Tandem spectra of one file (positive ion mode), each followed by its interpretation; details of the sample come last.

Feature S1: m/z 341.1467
strong (>30%): 204.0631 [C9H11NNaO3+]
medium (5-30%): 271.0688 341.1470 [C17H22N2NaO4+ precursor]
weak (<5%): 244.0578
ID: [M+Na]+ of C17H22N2O4; a weak lead is CCC(C)(C)c1cc(NC(=O)c2c(OC)cccc2OC)on1 or something close to it. Observed at 567 s.
Chance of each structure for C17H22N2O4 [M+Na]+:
  CCC(C)(C)c1cc(NC(=O)c2c(OC)cccc2OC)on1: 0.18
  none of these: 0.82

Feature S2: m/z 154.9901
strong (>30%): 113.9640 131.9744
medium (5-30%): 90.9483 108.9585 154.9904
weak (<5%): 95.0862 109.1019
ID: Reads as iron adduct ion (FeC4H7N2O+). Observed at 591 s.

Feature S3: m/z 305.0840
strong (>30%): 305.0840 [C10H18NaO9+ precursor]
medium (5-30%): 90.9772 103.0392 [C4H7O3+] 185.0420 [C6H10NaO5+] 215.0524 [C7H12NaO6+ loss of C3H6O3] 245.0629 275.0739 [C9H16NaO8+ loss of CH2O]
weak (<5%): 170.9440 199.1673 227.1434
ID: Best ion formula, uncertain: C10H18NaO9+. Observed at 592 s.

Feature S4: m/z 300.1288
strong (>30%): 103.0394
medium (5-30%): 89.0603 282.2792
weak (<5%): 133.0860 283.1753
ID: Tentative formulas, best first: C10H22NO9+ (score 0.83, explains 71%). Assuming C10H22NO9+: main product ions: 133.0860 C6H13O3+, 103.0394 C4H7O3+, 89.0603 C4H9O2+. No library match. Observed at 598 s.

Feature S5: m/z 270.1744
strong (>30%): 158.0495 214.1119 [C8H16N5S+ loss of C4H8] 270.1748 [C12H24N5S+ precursor]
medium (5-30%): 214.0925
weak (<5%): 103.0394
ID: [M+H]+ of C12H23N5S; best candidate, uncertain: CSc1nc(NC(C)(C)C)nc(NC(C)(C)C)n1. Observed at 568 s.
Chance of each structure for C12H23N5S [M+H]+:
  CSc1nc(NC(C)(C)C)nc(NC(C)(C)C)n1: 0.51
  none of these: 0.49

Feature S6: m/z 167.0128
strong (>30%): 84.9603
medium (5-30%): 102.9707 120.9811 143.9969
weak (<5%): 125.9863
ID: Reads as inorganic or metal-containing ion. Observed at 562 s.

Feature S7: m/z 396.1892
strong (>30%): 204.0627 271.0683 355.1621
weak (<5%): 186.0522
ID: Composition C20H27N3NaO4+; not identified further. This ion alone may not settle the call. Observed at 587 s.

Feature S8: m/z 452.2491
strong (>30%): 97.0653 [C6H9O+] 99.0446 [C5H7O2+] 113.0601 [C6H9O2+]
medium (5-30%): 79.0547 [C6H7+] 80.9487 81.0701 [C6H9+] 83.0496 [C5H7O+] 85.0654 [C5H9O+] 87.0446 [C4H7O2+] 93.0705 [C7H9+] 95.0497 [C6H7O+] 95.0859 [C7H11+] 101.0602 [C5H9O2+] 111.0808 [C7H11O+] 115.0759 [C6H11O2+] 123.0803 [C8H11O+] 131.0705 [C6H11O3+] 141.0912 [C8H13O2+] 142.0990 157.0856 [C8H13O3+] 396.2343 452.2509 [C20H38NO10+ precursor]
weak (<5%): 85.0292 [C4H5O2+] 91.0544 [C7H7+] 91.9194 109.1017 [C8H13+] 137.0968 [C9H13O+] 190.8314
ID: C20H38NO10+; most likely C20H34O10 as [M+NH4]+. No structure assigned. Observed at 580 s.

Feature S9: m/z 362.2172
strong (>30%): 97.0653 [C6H9O+] 99.0445 [C5H7O2+] 113.0601 [C6H9O2+]
medium (5-30%): 79.0548 [C6H7+] 81.0704 [C6H9+] 85.0654 [C5H9O+] 93.0703 [C7H9+] 95.0498 [C6H7O+] 95.0858 [C7H11+] 101.0602 [C5H9O2+] 111.0808 [C7H11O+] 114.0679 115.0756 [C6H11O2+] 123.0807 [C8H11O+] 131.0705 [C6H11O3+] 137.0968 [C9H13O+] 141.0910 [C8H13O2+] 157.0859 [C8H13O3+] 362.2122
weak (<5%): 83.0498 [C5H7O+] 85.0291 87.0445 [C4H7O2+] 109.0654 109.1015
ID: C17H32NO7+; most likely C17H28O7 as [M+NH4]+. No structure assigned. Observed at 562 s.

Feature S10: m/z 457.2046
strong (>30%): 121.0626 [C6H10NaO+] 123.0419 [C5H8NaO2+] 137.0574 [C6H10NaO2+]
medium (5-30%): 164.0809 165.0523 [C7H10NaO3+] 179.0680 [C8H12NaO3+] 193.0839 [C9H14NaO3+] 196.0708 197.0786 [C8H14NaO4+] 253.1039 267.1201 327.1431 [C14H24NaO7+] 457.2025 [C20H34NaO10+ precursor]
weak (<5%): 136.0498 163.0731 [C8H12NaO2+] 221.1149
ID: C20H34NaO10+; most likely C20H34O10 as [M+Na]+. No structure assigned. Observed at 579 s.

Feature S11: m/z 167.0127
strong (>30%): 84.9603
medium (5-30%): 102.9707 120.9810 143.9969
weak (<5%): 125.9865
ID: Reads as inorganic or metal-containing ion. Observed at 591 s.

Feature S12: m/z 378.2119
strong (>30%): 165.0547 [C9H9O3+]
medium (5-30%): 85.0653 [C5H9O+] 97.0653 [C6H9O+] 99.0445 [C5H7O2+] 222.0759 333.1808 378.2122 [C17H32NO8+ precursor]
weak (<5%): 85.1018 [C6H13+] 101.0601 113.0600 115.0757 123.0806 141.0909 [C8H13O2+]
ID: Composition C17H32NO8+; not identified further. This scan alone may not settle the call. Observed at 596 s.
Chance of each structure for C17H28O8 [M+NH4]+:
  C(OCC(COCC1CO1)(COCC1CO1)COCC1CO1)C1CO1: 0.20
  none of these: 0.80

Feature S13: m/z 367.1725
strong (>30%): 121.0626 [C6H10NaO+] 123.0418 [C5H8NaO2+] 137.0574 [C6H10NaO2+] 237.1099 [C11H18NaO4+]
medium (5-30%): 164.0807 165.0519 [C7H10NaO3+] 179.0674 196.0710 367.1712 [C17H28NaO7+ precursor]
weak (<5%): 123.0807 [C8H11O+] 163.0731 [C8H12NaO2+] 193.0836 221.1156 [C11H18NaO3+]
ID: Best ion formula, uncertain: C17H28NaO7+. Observed at 561 s.

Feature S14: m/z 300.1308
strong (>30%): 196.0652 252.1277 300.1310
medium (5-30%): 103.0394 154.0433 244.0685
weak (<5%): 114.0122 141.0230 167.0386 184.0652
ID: Precursor loses CH4S to 252.1277, C4H8 to 244.0685. By mass alone: 103.0394 C4H7O3+. Formula: undetermined. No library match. Observed at 573 s.

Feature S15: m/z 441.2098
strong (>30%): 121.0628 [C6H10NaO+] 123.0420 [C5H8NaO2+] 137.0574 [C6H10NaO2+]
medium (5-30%): 80.9484 90.9772 97.0654 [C6H9O+] 123.0806 [C8H11O+] 138.0655 164.0807 165.0523 [C7H10NaO3+] 177.0895 [C9H14NaO2+] 179.0681 [C8H12NaO3+] 181.0840 [C8H14NaO3+] 195.0994 [C9H16NaO3+] 196.0709 197.0790 [C8H14NaO4+] 221.1145 237.1101 [C11H18NaO4+] 239.0885 251.1255 [C12H20NaO4+] 253.1057 [C11H18NaO5+] 309.1964 309.2287 311.1464 441.2082 [C20H34NaO9+ precursor]
weak (<5%): 139.0732 [C6H12NaO2+] 151.0739 [C7H12NaO2+] 193.0835 [C9H14NaO3+]
ID: Best ion formula, uncertain: C20H34NaO9+. Observed at 571 s.

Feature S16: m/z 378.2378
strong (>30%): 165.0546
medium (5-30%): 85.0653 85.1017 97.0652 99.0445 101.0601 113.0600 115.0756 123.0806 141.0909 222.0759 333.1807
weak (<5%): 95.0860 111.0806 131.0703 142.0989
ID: Precursor loses C2H7N to 333.1807. By mass alone: 123.0806 C8H11O+, 115.0756 C6H11O2+, 113.0600 C6H9O2+, 101.0601 C5H9O2+, 99.0445 C5H7O2+, 97.0652 C6H9O+, 85.1017 C6H13+, 85.0653 C5H9O+. Formula: undetermined. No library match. Observed at 595 s.

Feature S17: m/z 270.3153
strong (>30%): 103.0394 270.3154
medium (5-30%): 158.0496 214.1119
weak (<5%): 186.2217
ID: Best ion formula, uncertain: C18H40N+. Observed at 597 s.

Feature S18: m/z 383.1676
strong (>30%): 121.0626 [C6H10NaO+] 123.0419 [C5H8NaO2+] 137.0573 [C6H10NaO2+] 179.0679 [C8H12NaO3+]
medium (5-30%): 80.9485 123.0806 [C8H11O+] 135.0783 [C7H12NaO+] 151.0731 [C7H12NaO2+] 163.0736 [C8H12NaO2+] 164.0806 181.0845 [C8H14NaO3+] 195.0987 251.1280 [C14H19O4+] 253.1044 309.1721 309.2125 383.1627
weak (<5%): 107.0106 [C4H4NaO2+] 165.0524 [C7H10NaO3+] 209.0997 253.1416 [C12H22NaO4+]
ID: C17H28NaO8+; most likely C17H28O8 as [M+Na]+. No structure assigned. Observed at 578 s.

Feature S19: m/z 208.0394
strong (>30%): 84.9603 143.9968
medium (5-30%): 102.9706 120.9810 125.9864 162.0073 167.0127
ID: Reads as calcium adduct ion (CaC7H10N3O2+). Observed at 564 s.
